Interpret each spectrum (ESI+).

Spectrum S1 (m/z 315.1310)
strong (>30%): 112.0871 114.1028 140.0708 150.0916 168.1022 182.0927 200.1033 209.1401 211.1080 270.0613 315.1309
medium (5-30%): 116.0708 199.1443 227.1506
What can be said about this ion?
Small ions: 150.0916 C9H12NO+, 140.0708 C7H10NO2+, 116.0708 C5H10NO2+, 114.1028 C5H12N3+, 112.0871 C5H10N3+. Retention 0.6 min.

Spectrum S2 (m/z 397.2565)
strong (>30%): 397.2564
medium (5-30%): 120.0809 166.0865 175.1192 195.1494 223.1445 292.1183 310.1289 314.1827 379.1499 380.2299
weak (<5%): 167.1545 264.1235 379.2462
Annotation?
Likely formula C18H32N6O4 ([M+H]+, ion C18H33N6O4+). (p = 0.72). Retention 0.6 min.
Peak formulas, by exact mass: m/z 397.2564 C18H33N6O4+ precursor; m/z 380.2299 C18H30N5O4+ (NH3 lost); m/z 379.2462 C18H31N6O3+ (H2O lost); m/z 314.1827 C13H24N5O4+ (C5H9N lost); m/z 264.1235 C14H18NO4+ (C4H15N5 lost); m/z 223.1445 C12H19N2O2+ (C6H14N4O2 lost); m/z 195.1494 C11H19N2O+; m/z 175.1192 C6H15N4O2+; m/z 167.1545 C10H19N2+; m/z 166.0865 C9H12NO2+; m/z 120.0809 C8H10N+

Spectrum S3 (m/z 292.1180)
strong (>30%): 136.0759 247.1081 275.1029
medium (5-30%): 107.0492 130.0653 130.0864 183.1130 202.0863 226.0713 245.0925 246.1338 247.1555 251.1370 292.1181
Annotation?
Tentative composition C15H18NO5+. This scan alone may not settle the call. Retention 0.6 min.

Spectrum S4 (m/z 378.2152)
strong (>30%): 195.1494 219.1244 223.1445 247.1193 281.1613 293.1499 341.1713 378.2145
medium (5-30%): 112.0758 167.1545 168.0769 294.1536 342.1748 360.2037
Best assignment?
Tentative composition C18H28N5O4+. (p = 0.89). Retention 0.6 min.
Peak formulas, by exact mass: m/z 378.2145 C18H28N5O4+ precursor; m/z 360.2037 C18H26N5O3+ (H2O lost); m/z 293.1499 C15H21N2O4+ (C3H7N3 lost); m/z 281.1613 C13H21N4O3+ (C5H7NO lost); m/z 247.1193 C12H15N4O2+ (C6H13NO2 lost); m/z 223.1445 C12H19N2O2+ (C6H9N3O2 lost); m/z 219.1244 C11H15N4O+ (C7H13NO3 lost); m/z 195.1494 C11H19N2O+ (C7H9N3O3 lost); m/z 168.0769 C7H10N3O2+; m/z 167.1545 C10H19N2+; m/z 112.0758 C6H10NO+

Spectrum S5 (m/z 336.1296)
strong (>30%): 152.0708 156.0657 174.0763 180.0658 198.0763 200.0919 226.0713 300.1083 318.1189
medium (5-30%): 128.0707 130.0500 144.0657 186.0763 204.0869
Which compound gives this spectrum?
Tentative composition C13H22NO9+. (p = 0.68). Retention 0.7 min.
Peak formulas, by exact mass: m/z 318.1189 C13H20NO8+ (H2O lost); m/z 300.1083 C13H18NO7+ (2 H2O lost); m/z 226.0713 C10H12NO5+ (C3H10O4 lost); m/z 204.0869 C8H14NO5+ (C5H8O4 lost); m/z 200.0919 C9H14NO4+ (C4H8O5 lost); m/z 198.0763 C9H12NO4+ (C4H10O5 lost); m/z 186.0763 C8H12NO4+ (C5H10O5 lost); m/z 180.0658 C9H10NO3+ (C4H12O6 lost); m/z 174.0763 C7H12NO4+ (C6H10O5 lost); m/z 156.0657 C7H10NO3+ (C6H12O6 lost); m/z 152.0708 C8H10NO2+ (C5H12O7 lost); m/z 144.0657 C6H10NO3+ (C7H12O6 lost); m/z 130.0500 C5H8NO3+; m/z 128.0707 C6H10NO2+

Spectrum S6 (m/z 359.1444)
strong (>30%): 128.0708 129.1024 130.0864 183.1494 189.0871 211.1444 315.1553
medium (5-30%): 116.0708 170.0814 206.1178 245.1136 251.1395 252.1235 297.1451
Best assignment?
Losses from the precursor: CO2 to 315.1553. Small ions: 170.0814 C8H12NO3+, 130.0864 C6H12NO2+, 129.1024 C6H13N2O+, 128.0708 C6H10NO2+, 116.0708 C5H10NO2+. Candidate ion formulas, none certain: C15H23N2O8+, score 0.40. Retention 0.7 min.

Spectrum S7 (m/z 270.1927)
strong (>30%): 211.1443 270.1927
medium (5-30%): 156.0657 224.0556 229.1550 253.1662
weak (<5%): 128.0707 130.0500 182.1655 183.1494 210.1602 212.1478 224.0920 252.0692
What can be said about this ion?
Likely formula C12H23N5O2 ([M+H]+, ion C12H24N5O2+). Class: Carboxylic acids and derivatives. This scan alone may not settle the call. (p = 0.91). Retention 0.7 min.
Possible structures for C12H23N5O2 [M+H]+ (probability): cyclo(L-Leu-Arg), CC(C)CC1NC(=O)C(CCCNC(=N)N)NC1=O, p=0.26; CCC(C)C1NC(=O)C(CCCNC(=N)N)NC1=O (in silico), p=0.03; none of these, p=0.71
Peak formulas, by exact mass: m/z 270.1927 C12H24N5O2+ precursor; m/z 253.1662 C12H21N4O2+ (NH3 lost); m/z 211.1443 C11H19N2O2+ (CH5N3 lost); m/z 183.1494 C10H19N2O+ (C2H5N3O lost); m/z 128.0707 C6H10NO2+ (C6H14N4 lost)

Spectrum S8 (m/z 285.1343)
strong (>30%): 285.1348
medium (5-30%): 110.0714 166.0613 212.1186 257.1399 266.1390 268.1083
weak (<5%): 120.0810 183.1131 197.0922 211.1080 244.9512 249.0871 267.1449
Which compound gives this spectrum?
Tentative composition C15H17N4O2+. (p = 0.70). Retention 0.8 min.
Possible structures for C15H16N4O2 [M+H]+ (probability): CYCLO(-HIS-PHE), O=C1NC(Cc2cnc[nH]2)C(=O)NC1Cc1ccccc1, p=0.34; none of these, p=0.66
Peak formulas, by exact mass: m/z 285.1348 C15H17N4O2+ precursor; m/z 268.1083 C15H14N3O2+ (NH3 lost); m/z 257.1399 C14H17N4O+ (CO lost); m/z 212.1186 C13H14N3+ (C2H3NO2 lost); m/z 166.0613 C7H8N3O2+ (C8H9N lost); m/z 120.0810 C8H10N+ (C7H7N3O2 lost); m/z 110.0714 C5H8N3+ (C10H9NO2 lost)

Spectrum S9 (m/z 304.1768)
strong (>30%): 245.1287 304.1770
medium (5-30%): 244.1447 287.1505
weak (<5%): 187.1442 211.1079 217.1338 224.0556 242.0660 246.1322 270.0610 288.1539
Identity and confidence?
Tentatively N=C(N)NCCCC1NC(=O)C(Cc2ccccc2)NC1=O or a related isomer (C15H21N5O2, [M+H]+). Class: Carboxylic acids and derivatives. (p = 0.64). Retention 0.9 min.
Possible structures for C15H21N5O2 [M+H]+ (probability): N=C(N)NCCCC1NC(=O)C(Cc2ccccc2)NC1=O, p=0.64; none of these, p=0.36
Peak formulas, by exact mass: m/z 304.1770 C15H22N5O2+ precursor; m/z 287.1505 C15H19N4O2+ (NH3 lost); m/z 245.1287 C14H17N2O2+ (CH5N3 lost); m/z 244.1447 C14H18N3O+ (CH4N2O lost); m/z 217.1338 C13H17N2O+ (C2H5N3O lost); m/z 187.1442 C9H19N2O2+ (C6H3N3 lost)

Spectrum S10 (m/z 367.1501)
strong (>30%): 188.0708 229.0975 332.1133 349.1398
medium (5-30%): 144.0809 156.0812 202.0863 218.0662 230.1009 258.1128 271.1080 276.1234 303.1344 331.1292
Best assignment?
[M+H]+ of C17H22N2O7; probably 1-beta-D-Glucopyranosyl-L-tryptophan, NC(Cc1cn(C2OC(CO)C(O)C(O)C2O)c2ccccc12)C(=O)O or a near isomer. (p = 0.84). Retention 1.0 min.
Possible structures for C17H22N2O7 [M+H]+ (probability): Tryptophan 2-C-mannoside, NC(Cc1c(C2OC(CO)C(O)C(O)C2O)[nH]c2ccccc12)C(=O)O, p=0.30; 1-beta-D-Glucopyranosyl-L-tryptophan, NC(Cc1cn(C2OC(CO)C(O)C(O)C2O)c2ccccc12)C(=O)O, p=0.22; O=C(O)C1Cc2c([nH]c3ccccc23)C(C(O)C(O)C(O)C(O)CO)N1, p=0.03; none of these, p=0.45
Peak formulas, by exact mass: m/z 349.1398 C17H21N2O6+ (H2O lost); m/z 332.1133 C17H18NO6+ (H2O + NH3 lost); m/z 331.1292 C17H19N2O5+ (2 H2O lost); m/z 303.1344 C16H19N2O4+ (CH2O2 + H2O lost); m/z 276.1234 C15H18NO4+ (C2H5NO3 lost); m/z 271.1080 C15H15N2O3+ (C2H8O4 lost); m/z 258.1128 C15H16NO3+ (C2H7NO4 lost); m/z 229.0975 C13H13N2O2+ (C4H10O5 lost); m/z 218.0662 C8H12NO6+ (C9H11NO lost); m/z 202.0863 C12H12NO2+ (C5H11NO5 lost); m/z 188.0708 C11H10NO2+ (C6H13NO5 lost); m/z 156.0812 C11H10N+; m/z 144.0809 C10H10N+

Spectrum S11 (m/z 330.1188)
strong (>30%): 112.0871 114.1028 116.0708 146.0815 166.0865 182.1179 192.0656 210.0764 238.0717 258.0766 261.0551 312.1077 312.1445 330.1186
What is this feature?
Tentative composition C14H20NO8+. (p = 0.57). Retention 1.1 min.
Possible structures for C14H19NO8 [M+H]+ (probability): COC(=O)CC1OC2OC(C)=NC2C(OC(C)=O)C1OC(C)=O, p=0.18; none of these, p=0.82
Peak formulas, by exact mass: m/z 330.1186 C14H20NO8+ precursor; m/z 312.1077 C14H18NO7+ (H2O lost); m/z 258.0766 C14H12NO4+ (H8O4 lost); m/z 238.0717 C11H12NO5+ (C3H8O3 lost); m/z 210.0764 C10H12NO4+ (C4H8O4 lost); m/z 192.0656 C10H10NO3+ (C4H10O5 lost); m/z 182.1179 C10H16NO2+ (C4H4O6 lost); m/z 166.0865 C9H12NO2+ (C5H8O6 lost); m/z 146.0815 C6H12NO3+ (C8H8O5 lost); m/z 116.0708 C5H10NO2+

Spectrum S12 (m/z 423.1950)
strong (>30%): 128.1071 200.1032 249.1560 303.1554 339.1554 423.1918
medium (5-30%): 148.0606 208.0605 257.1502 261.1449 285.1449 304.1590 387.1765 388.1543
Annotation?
Small ions: 148.0606 C5H10NO4+, 128.1071 C7H14NO+. Retention 1.1 min.

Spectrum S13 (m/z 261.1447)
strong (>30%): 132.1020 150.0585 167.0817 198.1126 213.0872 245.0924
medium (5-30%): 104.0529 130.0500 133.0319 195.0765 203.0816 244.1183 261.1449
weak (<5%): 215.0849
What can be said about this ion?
[M+H]+ of C11H20N2O5; probably gamma-Glutamylleucine, CC(C)CC(NC(=O)CCC(N)C(=O)O)C(=O)O or a near isomer. Class: Carboxylic acids and derivatives. (p = 0.72). Retention 1.2 min.
Possible structures for C11H20N2O5 [M+H]+ (probability): gamma-Glutamylleucine, CC(C)CC(NC(=O)CCC(N)C(=O)O)C(=O)O, p=0.28; gamma-Glu-Ile, CCC(C)C(NC(=O)CCC(N)C(=O)O)C(=O)O, p=0.09; none of these, p=0.63
Peak formulas, by exact mass: m/z 261.1449 C11H21N2O5+ precursor; m/z 244.1183 C11H18NO5+ (NH3 lost); m/z 213.0872 C9H13N2O4+ (C2H8O lost); m/z 198.1126 C10H16NO3+ (CH5NO2 lost); m/z 195.0765 C9H11N2O3+ (C2H10O2 lost); m/z 167.0817 C8H11N2O2+ (C3H10O3 lost); m/z 132.1020 C6H14NO2+ (C5H7NO3 lost); m/z 130.0500 C5H8NO3+ (C6H13NO2 lost)

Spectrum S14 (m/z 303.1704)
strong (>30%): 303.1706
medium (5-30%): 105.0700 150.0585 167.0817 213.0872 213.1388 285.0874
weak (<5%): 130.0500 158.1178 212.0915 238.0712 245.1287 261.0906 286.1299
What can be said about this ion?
Small ions: 167.0817 C8H11N2O2+, 158.1178 C8H16NO2+, 130.0500 C5H8NO3+, 105.0700 C8H9+. Candidate ion formulas, none certain: C17H23N2O3+, score 0.20. Retention 1.2 min.

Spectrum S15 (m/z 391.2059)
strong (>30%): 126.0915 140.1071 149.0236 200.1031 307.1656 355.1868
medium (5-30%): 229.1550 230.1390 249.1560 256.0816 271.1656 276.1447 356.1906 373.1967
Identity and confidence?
Losses from the precursor: H2O to 373.1967. Small ions: 140.1071 C8H14NO+, 126.0915 C7H12NO+. Retention 1.2 min.

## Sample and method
Organism or sample type: Novosphingobium sp. CF614
Acquired on: Q Exactive
Study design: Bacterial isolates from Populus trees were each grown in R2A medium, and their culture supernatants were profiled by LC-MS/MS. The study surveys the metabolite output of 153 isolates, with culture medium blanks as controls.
Sample: material: culture supernatant; medium: R2A; method: C18 reverse phase, positive mode, Q Exactive; extract: methanol-water (1:1); strain: Novosphingobium sp. CF614
Dataset: Populus trees 153 microbial isolates
